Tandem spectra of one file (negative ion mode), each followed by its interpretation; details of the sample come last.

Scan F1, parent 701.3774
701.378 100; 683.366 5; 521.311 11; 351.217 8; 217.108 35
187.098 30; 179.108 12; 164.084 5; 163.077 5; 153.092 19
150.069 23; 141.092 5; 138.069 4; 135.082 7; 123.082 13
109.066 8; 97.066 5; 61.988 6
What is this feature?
Ion formula probably C35H57O14-. Collision energy 27.5.
Assigned peaks: 97.066 = C6H9O-; 109.066 = C7H9O-; 123.082 = C8H11O-; 135.082 = C9H11O-; 138.069 = C8H10O2-•; 141.092 = C8H13O2-; 150.069 = C9H10O2-•; 153.092 = C9H13O2-; 163.077 = C10H11O2-; 164.084 = C10H12O2-•; 179.108 = C11H15O2-; 187.098 = C9H15O4-; 217.108 = C10H17O5-; 351.217 = C20H31O5-; 521.311 = C29H45O8-; 683.366 = C35H55O13-; 701.378 = C35H57O14- precursor

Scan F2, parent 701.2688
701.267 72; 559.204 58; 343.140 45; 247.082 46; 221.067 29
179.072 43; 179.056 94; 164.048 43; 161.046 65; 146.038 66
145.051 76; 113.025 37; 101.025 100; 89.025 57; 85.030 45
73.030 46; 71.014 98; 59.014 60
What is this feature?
Low-mass fragments fit 161.046 C6H9O5-, 145.051 C6H9O4-, 113.025 C5H5O3-, 101.025 C4H5O3-, 89.025 C3H5O3-, 85.030 C4H5O2-, 73.030 C3H5O2-, 71.014 C3H3O2-, 59.014 C2H3O2-. Collision energy 27.5.

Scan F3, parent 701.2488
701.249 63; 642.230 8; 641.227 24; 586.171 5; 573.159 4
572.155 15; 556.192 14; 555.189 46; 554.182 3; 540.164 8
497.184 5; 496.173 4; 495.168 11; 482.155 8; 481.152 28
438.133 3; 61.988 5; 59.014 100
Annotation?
Low-mass fragments fit 59.014 C2H3O2-. Collision energy 27.5.

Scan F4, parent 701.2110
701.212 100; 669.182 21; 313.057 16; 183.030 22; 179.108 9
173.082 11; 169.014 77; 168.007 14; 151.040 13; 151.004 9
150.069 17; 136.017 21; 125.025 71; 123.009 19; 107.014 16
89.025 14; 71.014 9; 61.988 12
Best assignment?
Low-mass fragments fit 173.082 C8H13O4-, 125.025 C6H5O3-, 89.025 C3H5O3-, 71.014 C3H3O2-. Collision energy 27.5.

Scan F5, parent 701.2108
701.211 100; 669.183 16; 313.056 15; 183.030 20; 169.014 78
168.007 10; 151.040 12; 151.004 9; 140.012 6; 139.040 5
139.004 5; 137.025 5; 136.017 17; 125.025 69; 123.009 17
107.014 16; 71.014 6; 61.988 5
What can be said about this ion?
Low-mass fragments fit 139.040 C7H7O3-, 125.025 C6H5O3-, 71.014 C3H3O2-. Collision energy 27.5.

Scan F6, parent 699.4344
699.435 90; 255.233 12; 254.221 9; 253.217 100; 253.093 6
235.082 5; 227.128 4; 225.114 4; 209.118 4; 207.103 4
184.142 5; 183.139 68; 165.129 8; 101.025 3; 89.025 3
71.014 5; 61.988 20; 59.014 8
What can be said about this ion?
Low-mass fragments fit 165.129 C11H17O-, 59.014 C2H3O2-. Collision energy 27.5.

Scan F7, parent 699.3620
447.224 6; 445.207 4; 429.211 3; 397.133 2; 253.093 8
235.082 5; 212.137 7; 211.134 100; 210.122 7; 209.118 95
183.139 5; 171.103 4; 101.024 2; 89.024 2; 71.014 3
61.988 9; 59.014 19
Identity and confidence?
Ion formula probably C35H55O14-. Collision energy 27.5.
Assigned peaks: 59.014 = C2H3O2-; 171.103 = C9H15O3-; 183.139 = C11H19O2-; 209.118 = C12H17O3-; 211.134 = C12H19O3-; 235.082 = C9H15O7-; 253.093 = C9H17O8-; 445.207 = C21H33O10-; 447.224 = C21H35O10-

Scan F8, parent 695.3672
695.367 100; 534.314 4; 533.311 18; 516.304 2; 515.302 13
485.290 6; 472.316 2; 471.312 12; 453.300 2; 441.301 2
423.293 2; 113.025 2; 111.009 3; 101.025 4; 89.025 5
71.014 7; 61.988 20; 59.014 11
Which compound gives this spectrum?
Low-mass fragments fit 113.025 C5H5O3-, 111.009 C5H3O3-, 101.025 C4H5O3-, 89.025 C3H5O3-, 71.014 C3H3O2-, 59.014 C2H3O2-. Collision energy 27.5.

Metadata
Organism listed for the study: Quercus aliena var. acutiserrata
Instrument: Q Exactive
Data set: Reference metabolome of Quercus aliena var. acutiserrata, several tissues, redundant spectra removed
